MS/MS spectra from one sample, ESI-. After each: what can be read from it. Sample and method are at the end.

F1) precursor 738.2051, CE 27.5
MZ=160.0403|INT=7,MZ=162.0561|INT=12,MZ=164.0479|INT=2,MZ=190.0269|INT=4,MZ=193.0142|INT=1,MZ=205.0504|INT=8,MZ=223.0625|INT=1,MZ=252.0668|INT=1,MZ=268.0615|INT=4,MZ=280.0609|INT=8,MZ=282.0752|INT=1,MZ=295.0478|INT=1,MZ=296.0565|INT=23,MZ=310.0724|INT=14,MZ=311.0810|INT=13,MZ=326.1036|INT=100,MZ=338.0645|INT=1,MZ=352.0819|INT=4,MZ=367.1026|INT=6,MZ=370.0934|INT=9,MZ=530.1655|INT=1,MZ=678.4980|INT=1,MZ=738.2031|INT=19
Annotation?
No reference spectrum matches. Ranked ion formulas (unconfirmed): C36H36NO16- 0.68. If right, neutral C36H37NO16, [M-H]-. If C36H36NO16-: fragment formulas: 370.0934 C19H16NO7-, 367.1026 C17H19O9-, 352.0819 C19H14NO6-, 326.1036 C18H16NO5-, 310.0724 C17H12NO5-, 296.0565 C16H10NO5-, 280.0609 C16H10NO4-, 268.0615 C15H10NO4-, 205.0504 C11H9O4-, 162.0561 C9H8NO2-, 160.0403 C9H6NO2-.

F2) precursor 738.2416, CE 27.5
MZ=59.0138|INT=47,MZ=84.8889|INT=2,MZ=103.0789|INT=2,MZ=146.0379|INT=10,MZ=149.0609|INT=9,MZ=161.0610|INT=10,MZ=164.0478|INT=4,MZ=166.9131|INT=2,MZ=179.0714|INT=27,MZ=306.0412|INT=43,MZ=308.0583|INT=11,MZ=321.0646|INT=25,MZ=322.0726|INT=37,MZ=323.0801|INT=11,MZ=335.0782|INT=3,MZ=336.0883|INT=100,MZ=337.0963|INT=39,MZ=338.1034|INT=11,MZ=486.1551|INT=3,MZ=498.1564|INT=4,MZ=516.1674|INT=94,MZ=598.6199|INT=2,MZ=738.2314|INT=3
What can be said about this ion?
Ion C37H40NO15-, likely [M+CH3COO]- of C35H37NO13; structure open.
Peak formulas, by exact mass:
- 59.0138 C2H3O2-
- 146.0379 C9H6O2-•
- 149.0609 C9H9O2-
- 161.0610 C10H9O2-
- 179.0714 C10H11O3-
- 321.0646 C18H11NO5-•
- 322.0726 C18H12NO5-
- 323.0801 C18H13NO5-•
- 336.0883 C19H14NO5-
- 337.0963 C19H15NO5-•
- 338.1034 C19H16NO5-
- 498.1564 C29H24NO7-
- 516.1674 C29H26NO8-

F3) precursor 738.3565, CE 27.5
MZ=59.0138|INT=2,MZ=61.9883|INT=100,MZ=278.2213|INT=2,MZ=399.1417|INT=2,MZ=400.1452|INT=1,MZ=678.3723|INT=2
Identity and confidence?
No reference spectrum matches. No formula scored well.

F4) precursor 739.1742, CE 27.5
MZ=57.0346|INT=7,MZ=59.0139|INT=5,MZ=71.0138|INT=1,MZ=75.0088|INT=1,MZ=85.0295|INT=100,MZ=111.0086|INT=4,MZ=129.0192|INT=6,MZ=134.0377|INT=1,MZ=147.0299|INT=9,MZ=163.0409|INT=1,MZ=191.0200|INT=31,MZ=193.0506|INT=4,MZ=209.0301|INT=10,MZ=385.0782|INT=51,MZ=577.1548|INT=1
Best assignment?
Best ion formula, uncertain: C32H35O20-.
Peak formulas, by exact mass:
- 57.0346 C3H5O-
- 59.0139 C2H3O2-
- 85.0295 C4H5O2-
- 111.0086 C5H3O3-
- 129.0192 C5H5O4-
- 147.0299 C5H7O5-
- 191.0200 C6H7O7-
- 209.0301 C6H9O8-
- 385.0782 C16H17O11-

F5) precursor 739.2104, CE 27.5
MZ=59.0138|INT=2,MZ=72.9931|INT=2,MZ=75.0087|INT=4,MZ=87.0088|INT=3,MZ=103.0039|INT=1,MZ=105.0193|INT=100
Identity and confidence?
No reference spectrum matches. Ranked ion formulas (unconfirmed): C33H39O19- 0.79. If right, neutral C33H40O19, [M-H]-. If C33H39O19-: peaks explained: 105.0193 C3H5O4-, 75.0087 C2H3O3-.

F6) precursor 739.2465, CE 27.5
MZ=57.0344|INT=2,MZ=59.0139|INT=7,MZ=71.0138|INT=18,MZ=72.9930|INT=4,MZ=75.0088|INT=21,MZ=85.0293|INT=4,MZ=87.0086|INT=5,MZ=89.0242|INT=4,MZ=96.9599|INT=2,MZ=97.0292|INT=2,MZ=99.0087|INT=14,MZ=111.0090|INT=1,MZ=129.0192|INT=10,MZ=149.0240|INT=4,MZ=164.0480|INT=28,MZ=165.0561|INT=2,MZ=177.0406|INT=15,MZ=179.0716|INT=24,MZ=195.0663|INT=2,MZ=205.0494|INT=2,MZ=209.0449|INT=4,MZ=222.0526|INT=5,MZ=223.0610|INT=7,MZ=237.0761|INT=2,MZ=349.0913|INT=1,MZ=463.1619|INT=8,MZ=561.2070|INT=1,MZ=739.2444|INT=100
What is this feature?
Best ion formula, uncertain: C34H43O18-.
Peak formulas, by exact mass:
- 57.0344 C3H5O-
- 59.0139 C2H3O2-
- 71.0138 C3H3O2-
- 72.9930 C2HO3-
- 75.0088 C2H3O3-
- 85.0293 C4H5O2-
- 87.0086 C3H3O3-
- 89.0242 C3H5O3-
- 97.0292 C5H5O2-
- 99.0087 C4H3O3-
- 111.0090 C5H3O3-
- 129.0192 C5H5O4-
- 149.0240 C8H5O3-
- 164.0480 C9H8O3-•
- 165.0561 C9H9O3-
- 177.0406 C6H9O6-
- 179.0716 C10H11O3-
- 195.0663 C10H11O4-
- 209.0449 C10H9O5-
- 222.0526 C11H10O5-•
- 223.0610 C11H11O5-
- 237.0761 C12H13O5-
- 463.1619 C23H27O10-
- 739.2444 C34H43O18- precursor

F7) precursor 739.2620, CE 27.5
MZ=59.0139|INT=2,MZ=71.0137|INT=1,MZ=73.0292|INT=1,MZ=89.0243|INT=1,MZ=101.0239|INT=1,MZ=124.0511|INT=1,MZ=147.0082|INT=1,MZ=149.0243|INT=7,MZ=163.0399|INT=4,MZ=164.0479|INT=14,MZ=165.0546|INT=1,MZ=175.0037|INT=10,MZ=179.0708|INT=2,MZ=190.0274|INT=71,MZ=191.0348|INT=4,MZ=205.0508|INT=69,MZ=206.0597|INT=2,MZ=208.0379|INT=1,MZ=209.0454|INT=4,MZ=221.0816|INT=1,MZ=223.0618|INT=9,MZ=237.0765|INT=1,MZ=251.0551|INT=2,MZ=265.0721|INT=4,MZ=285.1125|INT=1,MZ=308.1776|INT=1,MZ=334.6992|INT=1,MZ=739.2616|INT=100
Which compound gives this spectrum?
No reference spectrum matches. Ranked ion formulas (unconfirmed): C38H43O15- 0.58. If right, neutral C38H44O15, [M-H]-. If C38H43O15-: fragments: 265.0721 C13H13O6-, 223.0618 C11H11O5-, 209.0454 C10H9O5-, 205.0508 C11H9O4-, 191.0348 C10H7O4-, 163.0399 C9H7O3-, 149.0243 C8H5O3-.

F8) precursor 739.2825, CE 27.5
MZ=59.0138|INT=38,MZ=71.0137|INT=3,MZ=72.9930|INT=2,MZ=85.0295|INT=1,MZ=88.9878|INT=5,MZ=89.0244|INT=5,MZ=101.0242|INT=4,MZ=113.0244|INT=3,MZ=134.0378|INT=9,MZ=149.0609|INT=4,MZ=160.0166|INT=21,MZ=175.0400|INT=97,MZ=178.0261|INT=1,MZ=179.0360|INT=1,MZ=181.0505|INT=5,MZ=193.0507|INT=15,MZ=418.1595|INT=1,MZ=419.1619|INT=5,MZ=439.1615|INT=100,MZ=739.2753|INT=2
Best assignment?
Best ion formula, uncertain: C35H47O17-.
Peak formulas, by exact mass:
- 59.0138 C2H3O2-
- 88.9878 C2HO4-
- 89.0244 C3H5O3-
- 149.0609 C9H9O2-
- 175.0400 C10H7O3-
- 181.0505 C9H9O4-
- 193.0507 C10H9O4-
- 439.1615 C21H27O10-
- 739.2753 C35H47O17- precursor
Chance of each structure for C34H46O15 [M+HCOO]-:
- Nomilin glucoside, CC(=O)OC1CC(=O)OC(C)(C)C2CC(=O)C3(C)C(CCC(C)(C(OC4OC(CO)C(O)C(O)C4O)c4ccoc4)C34OC4C(=O)O)C12C, p=28%
- other, p=72%

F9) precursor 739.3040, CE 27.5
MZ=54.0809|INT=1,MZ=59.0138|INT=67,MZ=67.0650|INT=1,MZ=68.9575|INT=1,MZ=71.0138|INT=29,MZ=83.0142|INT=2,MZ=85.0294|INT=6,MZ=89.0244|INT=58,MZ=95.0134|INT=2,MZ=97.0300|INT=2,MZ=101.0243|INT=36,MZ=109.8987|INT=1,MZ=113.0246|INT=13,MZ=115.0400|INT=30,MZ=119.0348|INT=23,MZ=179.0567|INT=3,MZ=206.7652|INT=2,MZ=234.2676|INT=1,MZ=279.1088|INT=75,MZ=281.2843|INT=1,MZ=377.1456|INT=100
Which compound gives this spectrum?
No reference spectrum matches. Ranked ion formulas (unconfirmed): C32H51O19- 0.85; C33H55O14S2- 0.08. If C32H51O19-: peaks explained: 377.1456 C16H25O10-, 279.1088 C11H19O8-, 119.0348 C4H7O4-, 115.0400 C5H7O3-, 113.0246 C5H5O3-, 101.0243 C4H5O3-, 89.0244 C3H5O3-, 85.0294 C4H5O2-, 71.0138 C3H3O2-, 59.0138 C2H3O2-.

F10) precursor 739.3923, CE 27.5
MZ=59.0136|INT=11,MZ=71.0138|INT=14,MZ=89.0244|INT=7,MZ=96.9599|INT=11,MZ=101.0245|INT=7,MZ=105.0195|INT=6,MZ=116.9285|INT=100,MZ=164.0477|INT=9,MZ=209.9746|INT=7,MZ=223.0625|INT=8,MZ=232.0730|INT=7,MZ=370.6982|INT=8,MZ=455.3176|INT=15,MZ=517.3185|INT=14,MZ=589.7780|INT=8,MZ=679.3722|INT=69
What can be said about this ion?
Best ion formula, uncertain: C38H59O14-.
Peak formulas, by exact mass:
- 59.0136 C2H3O2-
- 71.0138 C3H3O2-
- 89.0244 C3H5O3-
- 101.0245 C4H5O3-
- 105.0195 C3H5O4-
- 455.3176 C29H43O4-
- 517.3185 C30H45O7-
- 679.3722 C36H55O12-

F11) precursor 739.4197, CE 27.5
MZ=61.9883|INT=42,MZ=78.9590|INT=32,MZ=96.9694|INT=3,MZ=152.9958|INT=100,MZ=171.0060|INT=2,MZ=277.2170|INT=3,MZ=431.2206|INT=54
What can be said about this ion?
Best ion formula, uncertain: C39H64O11P-. Class: Glycerophospholipids.
Peak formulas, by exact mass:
- 78.9590 O3P-
- 152.9958 C3H6O5P-
- 431.2206 C21H36O7P-

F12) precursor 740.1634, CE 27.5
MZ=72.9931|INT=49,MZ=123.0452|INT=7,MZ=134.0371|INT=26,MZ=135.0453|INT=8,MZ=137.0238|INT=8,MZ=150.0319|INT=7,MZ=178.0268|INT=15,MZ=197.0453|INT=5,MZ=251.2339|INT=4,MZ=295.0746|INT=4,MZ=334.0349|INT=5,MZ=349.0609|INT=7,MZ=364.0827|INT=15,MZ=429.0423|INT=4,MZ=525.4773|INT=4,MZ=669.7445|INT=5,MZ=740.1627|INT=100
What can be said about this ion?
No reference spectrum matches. No formula scored well. By mass alone: 123.0452 C7H7O2-, 72.9931 C2HO3-.

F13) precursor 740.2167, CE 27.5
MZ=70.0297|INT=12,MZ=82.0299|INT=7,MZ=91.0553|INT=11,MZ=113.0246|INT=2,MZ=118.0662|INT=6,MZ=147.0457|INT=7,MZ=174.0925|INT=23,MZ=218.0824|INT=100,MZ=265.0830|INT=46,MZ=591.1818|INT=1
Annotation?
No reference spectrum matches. No formula scored well. By mass alone: 118.0662 C8H8N-, 91.0553 C7H7-, 82.0299 C4H4NO-, 70.0297 C3H4NO-.

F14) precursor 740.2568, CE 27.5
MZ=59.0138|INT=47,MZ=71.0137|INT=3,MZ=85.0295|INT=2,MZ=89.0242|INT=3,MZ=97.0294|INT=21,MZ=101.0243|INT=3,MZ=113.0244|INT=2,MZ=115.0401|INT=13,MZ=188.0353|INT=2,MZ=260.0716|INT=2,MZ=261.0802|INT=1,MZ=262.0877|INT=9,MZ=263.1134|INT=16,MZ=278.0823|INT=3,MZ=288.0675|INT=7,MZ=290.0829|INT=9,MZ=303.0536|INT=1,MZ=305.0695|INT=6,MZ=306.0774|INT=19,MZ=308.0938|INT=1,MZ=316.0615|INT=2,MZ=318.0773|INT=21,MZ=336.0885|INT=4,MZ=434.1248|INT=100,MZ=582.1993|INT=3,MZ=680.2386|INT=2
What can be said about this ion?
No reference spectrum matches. Ranked ion formulas (unconfirmed): C37H42NO15- 0.61. If right, neutral C37H43NO15, [M-H]-. If C37H42NO15-: main product ions: 434.1248 C24H20NO7-, 318.0773 C19H12NO4-, 306.0774 C18H12NO4-, 290.0829 C18H12NO3-, 288.0675 C18H10NO3-, 263.1134 C11H19O7-, 262.0877 C17H12NO2-, 115.0401 C5H7O3-, 97.0294 C5H5O2-, 59.0138 C2H3O2-.

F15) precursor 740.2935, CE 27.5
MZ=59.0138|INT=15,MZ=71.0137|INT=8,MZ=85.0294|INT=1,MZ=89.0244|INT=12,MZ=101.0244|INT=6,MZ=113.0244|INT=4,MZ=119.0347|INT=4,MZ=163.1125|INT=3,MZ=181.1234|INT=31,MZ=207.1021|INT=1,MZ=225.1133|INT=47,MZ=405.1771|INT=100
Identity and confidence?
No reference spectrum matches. Ranked ion formulas (unconfirmed): C38H46NO14- 0.35. By mass alone: 101.0244 C4H5O3-, 89.0244 C3H5O3-, 71.0137 C3H3O2-, 59.0138 C2H3O2-.

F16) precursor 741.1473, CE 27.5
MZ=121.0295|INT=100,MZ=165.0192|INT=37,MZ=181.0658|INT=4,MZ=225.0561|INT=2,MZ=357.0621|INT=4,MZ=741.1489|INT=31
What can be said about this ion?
[M-H]- of C38H30O16; best candidate, uncertain: O=C(O)c1ccc(C(=O)OCCOC(=O)c2ccc(C(=O)OCCOC(=O)c3ccc(C(=O)OCCOC(=O)c4ccc(C(=O)O)cc4)cc3)cc2)cc1.
Peak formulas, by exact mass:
- 121.0295 C7H5O2-
- 165.0192 C8H5O4-
- 741.1489 C38H29O16- precursor
Chance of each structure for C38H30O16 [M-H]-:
- O=C(O)c1ccc(C(=O)OCCOC(=O)c2ccc(C(=O)OCCOC(=O)c3ccc(C(=O)OCCOC(=O)c4ccc(C(=O)O)cc4)cc3)cc2)cc1, p=56%
- O=C(O)c1cccc(C(=O)OCCOC(=O)c2cccc(C(=O)OCCOC(=O)c3cccc(C(=O)OCCOC(=O)c4cccc(C(=O)O)c4)c3)c2)c1 (in silico), p=3%
- other, p=41%

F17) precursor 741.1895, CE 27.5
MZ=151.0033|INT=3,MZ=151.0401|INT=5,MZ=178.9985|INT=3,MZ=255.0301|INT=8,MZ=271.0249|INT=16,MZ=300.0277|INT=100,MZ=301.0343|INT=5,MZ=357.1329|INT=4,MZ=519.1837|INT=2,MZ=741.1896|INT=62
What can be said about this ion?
[M-H]- of C32H38O20; a weak lead is CC1OC(OCC2OC(Oc3c(-c4ccc(O)c(O)c4)oc4cc(O)cc(O)c4c3=O)C(OC3OCC(O)(CO)C3O)C(O)C2O)C(O)C(O)C1O or something close to it. Class: Flavonoids.
Peak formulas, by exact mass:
- 151.0401 C8H7O3-
- 300.0277 C15H8O7-•
- 741.1896 C32H37O20- precursor
Chance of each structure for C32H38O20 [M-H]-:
- CC1OC(OCC2OC(Oc3c(-c4ccc(O)c(O)c4)oc4cc(O)cc(O)c4c3=O)C(OC3OCC(O)(CO)C3O)C(O)C2O)C(O)C(O)C1O, p=20%
- Helicianeoide B, CC1OC(Oc2c(-c3ccc(O)c(O)c3)oc3cc(O)cc(O)c3c2=O)C(OC2OC(COC3OCC(O)C(O)C3O)C(O)C(O)C2O)C(O)C1O, p=5%
- quercetin 3-(2G-xylosylrutinoside), CC1OC(OCC2OC(Oc3c(-c4ccc(O)c(O)c4)oc4cc(O)cc(O)c4c3=O)C(OC3OCC(O)C(O)C3O)C(O)C2O)C(O)C(O)C1O, p=5%
- other, p=70%

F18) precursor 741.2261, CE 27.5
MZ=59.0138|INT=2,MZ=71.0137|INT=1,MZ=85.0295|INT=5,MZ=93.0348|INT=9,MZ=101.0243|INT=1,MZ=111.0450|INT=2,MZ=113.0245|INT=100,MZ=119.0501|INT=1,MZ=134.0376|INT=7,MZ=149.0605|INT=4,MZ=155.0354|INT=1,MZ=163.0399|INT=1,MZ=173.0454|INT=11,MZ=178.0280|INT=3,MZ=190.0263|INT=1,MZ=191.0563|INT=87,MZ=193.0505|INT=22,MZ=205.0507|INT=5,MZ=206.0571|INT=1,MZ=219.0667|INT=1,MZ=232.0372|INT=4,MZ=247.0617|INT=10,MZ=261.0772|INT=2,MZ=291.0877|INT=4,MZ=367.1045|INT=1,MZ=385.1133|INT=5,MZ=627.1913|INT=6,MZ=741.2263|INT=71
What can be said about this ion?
Best ion formula, uncertain: C33H41O19-.
Peak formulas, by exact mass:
- 85.0295 C4H5O2-
- 93.0348 C6H5O-
- 113.0245 C5H5O3-
- 173.0454 C7H9O5-
- 191.0563 C7H11O6-
- 193.0505 C10H9O4-
- 205.0507 C11H9O4-
- 247.0617 C13H11O5-
- 385.1133 C17H21O10-
- 627.1913 C28H35O16-
- 741.2263 C33H41O19- precursor

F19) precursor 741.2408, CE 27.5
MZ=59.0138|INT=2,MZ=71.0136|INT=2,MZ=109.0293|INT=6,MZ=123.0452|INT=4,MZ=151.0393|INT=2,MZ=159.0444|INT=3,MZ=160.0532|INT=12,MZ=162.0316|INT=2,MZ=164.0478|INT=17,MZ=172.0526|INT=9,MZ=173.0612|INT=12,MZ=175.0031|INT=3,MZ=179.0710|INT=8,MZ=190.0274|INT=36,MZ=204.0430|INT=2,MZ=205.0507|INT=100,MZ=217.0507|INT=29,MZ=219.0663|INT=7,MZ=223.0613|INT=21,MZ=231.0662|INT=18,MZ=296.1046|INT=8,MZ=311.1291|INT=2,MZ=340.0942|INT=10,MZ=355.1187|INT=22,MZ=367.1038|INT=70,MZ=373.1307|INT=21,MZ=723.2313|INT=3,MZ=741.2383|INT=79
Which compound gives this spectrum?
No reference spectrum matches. Ranked ion formulas (unconfirmed): C37H41O16- 0.86. If right, neutral C37H42O16, [M-H]-. If C37H41O16-: peaks explained: 373.1307 C20H21O7-, 367.1038 C17H19O9-, 355.1187 C20H19O6-, 231.0662 C13H11O4-, 223.0613 C11H11O5-, 219.0663 C12H11O4-, 217.0507 C12H9O4-, 205.0507 C11H9O4-, 179.0710 C10H11O3-, 173.0612 C11H9O2-, 109.0293 C6H5O2-.

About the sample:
Species named by the depositors: Coptis chinensis
MS platform: Q Exactive
Project: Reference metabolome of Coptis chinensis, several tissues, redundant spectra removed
